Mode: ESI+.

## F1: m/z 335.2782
DOMINANT, over 50% | 89.0596
INTERMEDIATE, 10 to 50% | 57.0701 [C4H9+] 71.0854 [C5H11+] 85.1010 [C6H13+] 133.0858 195.1226 [C8H19O5+]
MINOR, up to 10% | 73.0646 [C4H9O+] 83.0852 [C6H11+] 107.0701 166.8047 177.1120 229.2147 307.7135 335.2803 [precursor]
Result: Tentatively 2-[2-[2-(2-decoxyethoxy)ethoxy]ethoxy]ethanol, CCCCCCCCCCOCCOCCOCCOCCO or a related isomer (C18H38O5, [M+H]+). Retention time: 7.7 min.
Chance of each structure for C18H38O5 [M+H]+: 2-[2-[2-(2-decoxyethoxy)ethoxy]ethoxy]ethanol, CCCCCCCCCCOCCOCCOCCOCCO, p=70% | something else, p=30%

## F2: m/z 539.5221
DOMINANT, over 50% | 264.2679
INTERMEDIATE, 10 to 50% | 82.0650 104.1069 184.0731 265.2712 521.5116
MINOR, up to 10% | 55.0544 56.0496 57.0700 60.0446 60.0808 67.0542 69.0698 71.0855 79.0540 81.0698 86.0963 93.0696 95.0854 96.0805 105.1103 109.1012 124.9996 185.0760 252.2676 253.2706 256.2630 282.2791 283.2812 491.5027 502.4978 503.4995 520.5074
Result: Likely the lipid Cer 34:1;O2 (C34H67NO3, [M+H]+). The selected precursor is its M+1 isotope peak. Retention time: 8.6 min.

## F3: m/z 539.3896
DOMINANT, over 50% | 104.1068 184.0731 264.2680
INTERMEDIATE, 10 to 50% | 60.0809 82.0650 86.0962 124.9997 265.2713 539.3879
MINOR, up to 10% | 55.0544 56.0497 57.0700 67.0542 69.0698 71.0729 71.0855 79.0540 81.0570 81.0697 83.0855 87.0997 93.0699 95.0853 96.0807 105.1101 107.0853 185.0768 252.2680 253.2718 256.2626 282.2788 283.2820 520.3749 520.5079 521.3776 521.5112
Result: A weak lead: LPC 19:0, C27H56NO7P, [M+H]+. The selected precursor is its M+1 isotope peak. Retention time: 8.6 min.

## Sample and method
Organism: Mus musculus
Mass spectrometer: Q Exactive
Dataset: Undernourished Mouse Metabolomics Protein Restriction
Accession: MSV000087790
